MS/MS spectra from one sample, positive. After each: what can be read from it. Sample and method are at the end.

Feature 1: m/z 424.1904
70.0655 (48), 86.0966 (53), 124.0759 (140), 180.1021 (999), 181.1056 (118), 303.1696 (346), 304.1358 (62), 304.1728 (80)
Tentative formulas, best first: C20H30N3O5S+ (score 0.63, explains 100%). If right, neutral C20H29N3O5S, [M+H]+. Under C20H30N3O5S+: assigned ions: 304.1358 C17H22NO2S+, 303.1696 C17H23N2O3+, 180.1021 C10H14NO2+, 124.0759 C7H10NO+, 86.0966 C5H12N+, 70.0655 C4H8N+. Eluted at 2.8 min.

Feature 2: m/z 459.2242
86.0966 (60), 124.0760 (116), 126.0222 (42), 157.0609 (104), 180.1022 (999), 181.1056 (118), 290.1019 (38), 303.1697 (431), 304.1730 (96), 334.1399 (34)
Tentative formulas, best first: C23H31N4O6+ (score 0.14, explains 100%). Low-mass fragments fit 86.0966 C5H12N+. Eluted at 2.9 min.

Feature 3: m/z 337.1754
124.0759 (183, C7H10NO+), 136.0759 (85, C8H10NO+), 164.0706 (999, C9H10NO2+), 165.0742 (110), 182.0815 (945, C9H12NO3+), 183.0849 (111)
Ion formula probably C17H25N2O5+. This ion alone may not settle the call. Estimated probability 0.75. Eluted at 2.9 min.

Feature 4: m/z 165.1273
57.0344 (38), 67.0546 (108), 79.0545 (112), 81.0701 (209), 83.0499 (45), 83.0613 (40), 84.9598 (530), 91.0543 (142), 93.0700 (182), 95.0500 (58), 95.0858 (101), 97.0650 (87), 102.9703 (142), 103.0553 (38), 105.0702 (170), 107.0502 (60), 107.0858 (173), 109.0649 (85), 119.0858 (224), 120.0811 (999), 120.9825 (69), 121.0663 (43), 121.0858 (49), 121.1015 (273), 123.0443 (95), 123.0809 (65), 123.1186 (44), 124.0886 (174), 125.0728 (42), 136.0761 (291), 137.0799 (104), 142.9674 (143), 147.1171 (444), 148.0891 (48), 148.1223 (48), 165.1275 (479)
Precursor loses H2O to 147.1171, C2H6O to 119.0858. Low-mass fragments fit 147.1171 C11H15+, 121.1015 C9H13+, 120.0811 C8H10N+, 119.0858 C9H11+, 107.0858 C8H11+, 107.0502 C7H7O+, 105.0702 C8H9+, 95.0858 C7H11+, 95.0500 C6H7O+, 93.0700 C7H9+, 91.0543 C7H7+, 81.0701 C6H9+, 79.0545 C6H7+, 67.0546 C5H7+. Possible markers: 120.0811 (phenylalanine immonium). Eluted at 2.9 min.

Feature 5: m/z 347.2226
81.0700 (265, C6H9+), 93.0699 (178, C7H9+), 95.0855 (200, C7H11+), 105.0700 (204, C8H9+), 107.0856 (314, C8H11+), 119.0857 (193, C9H11+), 121.1014 (176, C9H13+), 131.0857 (219, C10H11+), 133.1015 (226, C10H13+), 145.1014 (354, C11H13+), 147.1171 (289, C11H15+), 157.1013 (241, C12H13+), 159.1169 (530, C12H15+), 161.1325 (234, C12H17+), 171.1169 (182, C13H15+), 173.1327 (205, C13H17+), 203.1071 (241, C13H15O2+), 209.1329 (323), 217.1224 (172, C14H17O2+), 225.1277 (208), 251.1791 (216, C19H23+), 253.1948 (168, C19H25+), 265.1628 (185), 265.1990 (271), 267.1740 (317, C19H23O+), 283.1735 (651), 283.2091 (158), 285.1844 (159, C19H25O2+), 295.1689 (250, C20H23O2+), 311.1992 (752, C21H27O2+), 312.2028 (215), 313.1789 (663, C20H25O3+), 329.1779 (361), 329.2166 (999), 330.2195 (319), 331.1898 (442, C20H27O4+)
C21H31O4+; most likely C21H30O4 as [M+H]+. No structure assigned. Estimated probability 0.82. Eluted at 2.9 min.

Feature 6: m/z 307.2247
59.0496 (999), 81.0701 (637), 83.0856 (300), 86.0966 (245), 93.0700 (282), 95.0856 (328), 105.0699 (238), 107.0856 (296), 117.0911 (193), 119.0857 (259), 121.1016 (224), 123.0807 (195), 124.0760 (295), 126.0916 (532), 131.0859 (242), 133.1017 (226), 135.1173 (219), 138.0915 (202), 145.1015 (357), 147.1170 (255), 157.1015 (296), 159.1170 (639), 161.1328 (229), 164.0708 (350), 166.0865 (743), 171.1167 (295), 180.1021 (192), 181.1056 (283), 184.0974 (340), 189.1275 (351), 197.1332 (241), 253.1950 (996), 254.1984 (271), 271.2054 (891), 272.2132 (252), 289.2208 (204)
Precursor loses 2 H2O to 271.2054. Low-mass fragments fit 161.1328 C12H17+, 159.1170 C12H15+, 147.1170 C11H15+, 145.1015 C11H13+, 131.0859 C10H11+, 119.0857 C9H11+, 107.0856 C8H11+, 105.0699 C8H9+, 95.0856 C7H11+, 93.0700 C7H9+, 86.0966 C5H12N+, 83.0856 C6H11+, 81.0701 C6H9+, 59.0496 C3H7O+. Possible markers: 86.0966 (leucine or isoleucine immonium). Eluted at 2.9 min.

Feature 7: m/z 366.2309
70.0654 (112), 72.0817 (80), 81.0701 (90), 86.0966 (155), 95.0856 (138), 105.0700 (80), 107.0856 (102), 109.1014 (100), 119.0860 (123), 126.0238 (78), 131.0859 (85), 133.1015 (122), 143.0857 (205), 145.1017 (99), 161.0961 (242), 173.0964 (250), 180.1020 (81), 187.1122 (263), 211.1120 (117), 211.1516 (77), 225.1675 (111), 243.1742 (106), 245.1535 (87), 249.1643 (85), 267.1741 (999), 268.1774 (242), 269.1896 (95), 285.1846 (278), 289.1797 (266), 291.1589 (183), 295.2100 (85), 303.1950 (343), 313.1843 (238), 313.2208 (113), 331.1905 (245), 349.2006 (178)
Low-mass fragments fit 145.1017 C11H13+, 143.0857 C11H11+, 133.1015 C10H13+, 131.0859 C10H11+, 119.0860 C9H11+, 109.1014 C8H13+, 107.0856 C8H11+, 105.0700 C8H9+, 95.0856 C7H11+, 86.0966 C5H12N+, 81.0701 C6H9+, 72.0817 C4H10N+, 70.0654 C4H8N+. Possible markers: 86.0966 (leucine or isoleucine immonium). Eluted at 2.8 min.

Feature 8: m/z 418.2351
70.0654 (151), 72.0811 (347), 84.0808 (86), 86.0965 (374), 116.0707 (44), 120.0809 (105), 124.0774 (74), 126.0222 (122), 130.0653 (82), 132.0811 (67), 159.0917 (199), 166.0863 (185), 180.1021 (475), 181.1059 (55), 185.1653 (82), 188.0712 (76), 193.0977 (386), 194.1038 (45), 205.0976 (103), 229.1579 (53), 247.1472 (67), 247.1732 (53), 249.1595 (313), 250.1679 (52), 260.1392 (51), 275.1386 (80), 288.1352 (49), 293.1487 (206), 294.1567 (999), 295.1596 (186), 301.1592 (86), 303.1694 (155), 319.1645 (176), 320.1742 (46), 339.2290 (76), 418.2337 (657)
Low-mass fragments fit 132.0811 C9H10N+, 130.0653 C9H8N+, 120.0809 C8H10N+, 86.0965 C5H12N+, 84.0808 C5H10N+, 72.0811 C4H10N+, 70.0654 C4H8N+. Possible markers: 86.0965 (leucine or isoleucine immonium), 70.0654 (proline immonium). Eluted at 2.8 min.

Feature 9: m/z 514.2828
70.0654 (276, C4H8N+), 72.0818 (130, C4H10N+), 81.0700 (83, C6H9+), 86.0965 (454, C5H12N+), 95.0856 (116, C7H11+), 107.0857 (96, C8H11+), 119.0858 (103, C9H11+), 120.0824 (142), 126.0222 (999, C2H8NO3S+), 133.1031 (87), 145.1015 (110, C11H13+), 147.1171 (107, C11H15+), 157.1032 (94), 159.1170 (124, C12H15+), 171.1160 (83, C13H15+), 197.1355 (87, C12H21S+), 199.1484 (123, C15H19+), 208.0641 (225, C7H14NO4S+), 209.1327 (166, C16H17+), 211.1488 (138, C16H19+), 213.1639 (146, C16H21+), 225.1639 (88, C17H21+), 227.1433 (137, C16H19O+), 229.1555 (248), 317.2264 (125, C24H29+), 335.2366 (439, C24H31O+), 336.2406 (156), 337.2516 (85, C24H33O+), 353.2476 (393, C24H33O2+), 354.2511 (125), 371.2584 (124, C24H35O3+), 460.2523 (175, C26H38NO4S+), 462.2690 (90), 478.2634 (250, C26H40NO5S+), 479.2667 (98), 496.2717 (139, C26H42NO6S+)
C26H44NO7S+; most likely C26H43NO7S as [M+H]+. No structure assigned. Class: Steroids and steroid derivatives. Estimated probability 0.77. Eluted at 2.9 min.
Chance of each structure for C26H43NO7S [M+H]+: 11% 7-oxo-taurodeoxycholate, CC(CCC(=O)NCCS(=O)(=O)O)C1CCC2C3C(=O)CC4CC(O)CCC4(C)C3CC(O)C12C; 6% CC(CCC(=O)NCCS(=O)(=O)O)C1CCC2C3C(=O)C(O)C4CC(O)CCC4(C)C3CCC12C (in silico); 83% none of these

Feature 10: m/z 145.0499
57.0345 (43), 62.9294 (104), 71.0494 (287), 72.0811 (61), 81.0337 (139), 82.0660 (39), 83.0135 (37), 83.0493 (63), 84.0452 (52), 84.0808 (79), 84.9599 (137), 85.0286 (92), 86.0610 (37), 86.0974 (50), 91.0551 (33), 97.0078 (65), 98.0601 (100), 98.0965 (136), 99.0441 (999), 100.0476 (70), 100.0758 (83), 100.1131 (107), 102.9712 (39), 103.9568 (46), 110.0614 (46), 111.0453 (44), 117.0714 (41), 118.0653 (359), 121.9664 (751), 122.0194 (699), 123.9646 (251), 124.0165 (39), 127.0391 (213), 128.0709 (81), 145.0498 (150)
Composition C6H9O4+; not identified further. Much of the strong signal is not assigned to this ion. Eluted at 2.8 min.

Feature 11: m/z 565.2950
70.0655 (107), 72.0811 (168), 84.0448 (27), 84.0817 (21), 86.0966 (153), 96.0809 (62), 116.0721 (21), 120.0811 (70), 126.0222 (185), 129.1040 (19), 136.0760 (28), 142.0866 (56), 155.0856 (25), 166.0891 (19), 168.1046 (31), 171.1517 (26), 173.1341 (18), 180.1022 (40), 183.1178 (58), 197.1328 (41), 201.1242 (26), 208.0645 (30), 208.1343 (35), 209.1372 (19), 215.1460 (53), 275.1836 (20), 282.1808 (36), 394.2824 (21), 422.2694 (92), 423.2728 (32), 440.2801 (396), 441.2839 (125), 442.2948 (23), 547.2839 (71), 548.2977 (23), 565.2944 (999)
Tentative formulas, best first: C29H45N2O7S+ (score 0.24, explains 97%). Precursor loses H2O to 547.2839. Low-mass fragments fit 155.0856 C12H11+, 120.0811 C8H10N+, 96.0809 C6H10N+, 86.0966 C5H12N+, 84.0817 C5H10N+, 84.0448 C4H6NO+, 72.0811 C4H10N+, 70.0655 C4H8N+. Possible markers: 120.0811 (phenylalanine immonium), 86.0966 (leucine or isoleucine immonium), 70.0655 (proline immonium). Eluted at 2.9 min.

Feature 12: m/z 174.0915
67.0551 (16), 69.0708 (14), 70.0660 (13), 86.0966 (21), 91.0551 (26, C7H7+), 105.0711 (15), 118.0666 (13), 119.0859 (25, C9H11+), 129.0717 (17), 130.0669 (43), 131.0860 (20, C10H11+), 133.1031 (18), 143.0561 (17), 145.0547 (13), 146.0603 (429, C9H8NO+), 147.0657 (47), 147.1188 (25), 152.0617 (17), 157.1012 (62), 174.0916 (999, C11H12NO+ (precursor))
C11H12NO+; most likely C11H11NO as [M+H]+. No structure assigned. Estimated probability 0.86. Eluted at 2.9 min.

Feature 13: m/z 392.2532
57.0704 (54, C4H9+), 70.0654 (41, C4H8N+), 71.0858 (75, C5H11+), 86.0965 (999, C5H12N+), 87.1007 (52), 120.0810 (345, C8H10N+), 121.0842 (36), 124.0760 (37), 126.0223 (53), 149.0236 (414, C8H5O3+), 150.0269 (74), 166.0865 (51, C9H12NO2+), 167.0339 (47, C8H7O4+), 199.1809 (235, C11H23N2O+), 200.1845 (33), 211.1486 (41, C16H19+), 227.1756 (102, C12H23N2O2+), 233.1651 (140, C14H21N2O+), 261.1595 (54, C15H21N2O2+), 279.1697 (83, C15H23N2O3+), 313.1791 (32), 315.1954 (50, C20H27O3+), 392.2508 (45, C21H34N3O4+ (precursor))
[M+H]+ of C21H33N3O4; a weak lead is Leu-Leu-Phe, CC(C)CC(N)C(=O)NC(CC(C)C)C(=O)NC(Cc1ccccc1)C(=O)O or something close to it. Estimated probability 0.52. Eluted at 2.9 min.
Chance of each structure for C21H33N3O4 [M+H]+: 23% Leu-Leu-Phe, CC(C)CC(N)C(=O)NC(CC(C)C)C(=O)NC(Cc1ccccc1)C(=O)O; 10% Leu-Ile-Phe, CCC(C)C(NC(=O)C(N)CC(C)C)C(=O)NC(Cc1ccccc1)C(=O)O; 6% Ile-Leu-Phe, CCC(C)C(N)C(=O)NC(CC(C)C)C(=O)NC(Cc1ccccc1)C(=O)O; 6% Ile-Ile-Phe, CCC(C)C(N)C(=O)NC(C(=O)NC(Cc1ccccc1)C(=O)O)C(C)CC; 55% none of these

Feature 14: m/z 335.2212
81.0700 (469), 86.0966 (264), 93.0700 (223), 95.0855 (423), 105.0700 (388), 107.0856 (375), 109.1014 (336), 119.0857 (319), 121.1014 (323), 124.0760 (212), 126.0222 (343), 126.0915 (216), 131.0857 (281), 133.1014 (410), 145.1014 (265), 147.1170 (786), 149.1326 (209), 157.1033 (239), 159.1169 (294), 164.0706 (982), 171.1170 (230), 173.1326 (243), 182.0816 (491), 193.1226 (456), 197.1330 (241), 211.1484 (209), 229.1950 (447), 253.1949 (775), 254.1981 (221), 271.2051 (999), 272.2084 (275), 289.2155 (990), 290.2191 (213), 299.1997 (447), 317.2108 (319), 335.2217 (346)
Precursor loses H2O to 317.2108, 2 H2O to 299.1997, CH2O2 to 289.2155, CH2O2 + H2O to 271.2051. Low-mass fragments fit 173.1326 C13H17+, 171.1170 C13H15+, 159.1169 C12H15+, 149.1326 C11H17+, 147.1170 C11H15+, 145.1014 C11H13+, 133.1014 C10H13+, 131.0857 C10H11+, 121.1014 C9H13+, 119.0857 C9H11+, 109.1014 C8H13+, 107.0856 C8H11+, 105.0700 C8H9+, 95.0855 C7H11+, 93.0700 C7H9+, 86.0966 C5H12N+, 81.0700 C6H9+. Possible markers: 86.0966 (leucine or isoleucine immonium). Eluted at 2.8 min.

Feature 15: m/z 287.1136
81.0700 (135, C6H9+), 86.0966 (82), 89.0420 (107), 93.0699 (77, C7H9+), 95.0855 (131, C7H11+), 105.0700 (104, C8H9+), 107.0856 (92, C8H11+), 119.0869 (72), 120.0812 (60, C8H10N+), 121.0650 (77, C8H9O+), 121.1014 (104), 123.1170 (64), 130.0654 (797, C9H8N+), 131.0690 (136), 133.1030 (77), 145.1016 (121, C11H13+), 147.1170 (155, C11H15+), 157.0756 (81, C10H9N2+), 157.1030 (63), 159.1169 (100, C12H15+), 162.0916 (68, C10H12NO+), 171.1169 (77), 175.0869 (999, C10H11N2O+), 176.0906 (107), 186.1029 (124, C11H12N3+), 193.1251 (63), 217.1225 (91), 230.0925 (639, C12H12N3O2+), 231.0961 (118), 241.1955 (96), 243.0914 (66), 253.1951 (70), 257.1075 (85), 269.1898 (135), 271.2098 (111), 273.0979 (210, C13H13N4O3+)
Ion formula probably C14H15N4O3+. Estimated probability 0.88. Eluted at 2.8 min.

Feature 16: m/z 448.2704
69.0703 (78, C5H9+), 70.0654 (136, C4H8N+), 72.0811 (168, C4H10N+), 81.0708 (74, C6H9+), 84.0445 (263, C4H6NO+), 84.0817 (64, C5H10N+), 86.0965 (999, C5H12N+), 87.1007 (57), 91.0552 (41, C7H7+), 95.0856 (60, C7H11+), 99.0815 (44, C6H11O+), 107.0857 (50, C8H11+), 109.1026 (56), 110.0715 (73), 120.0809 (238, C8H10N+), 121.0847 (44), 121.1029 (40), 124.0760 (93, C7H10NO+), 126.0224 (73), 126.0552 (660, C6H8NO2+), 127.0587 (44), 132.1039 (66), 136.0760 (182, C8H10NO+), 159.0918 (47), 180.1021 (548, C10H14NO2+), 245.1859 (443), 246.1894 (58), 251.1469 (52), 269.1926 (39), 271.2101 (58), 287.0964 (76), 287.2001 (50, C19H27O2+), 303.1690 (187), 308.1125 (77, C15H18NO6+), 326.1297 (51), 431.3157 (115)
Ion formula probably C25H38NO6+. The call may need more than this one scan. Estimated probability 0.59. Eluted at 2.9 min.

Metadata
Organism: Mus musculus
Mass spectrometer: Q-Exactive
Preparation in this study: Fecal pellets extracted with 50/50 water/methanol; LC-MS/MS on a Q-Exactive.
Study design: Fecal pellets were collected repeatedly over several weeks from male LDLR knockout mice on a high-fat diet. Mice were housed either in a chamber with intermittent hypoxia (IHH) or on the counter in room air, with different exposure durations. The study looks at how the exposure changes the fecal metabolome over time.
Genotype: LDLR knockout
Dose: 6 weeks
Setting: In chamber
Latitude and longitude as deposited: 32.84 N, 117.26 W
Extract: 50/50 water/methanol
Treatment: intermittent hypoxia (IHH)
Medium: high-fat diet
Material: feces
Time: collection 10
Cage: 5
Dataset: Mouse Fecal Metabolites
Tags: Mouse, Fecal, Feces
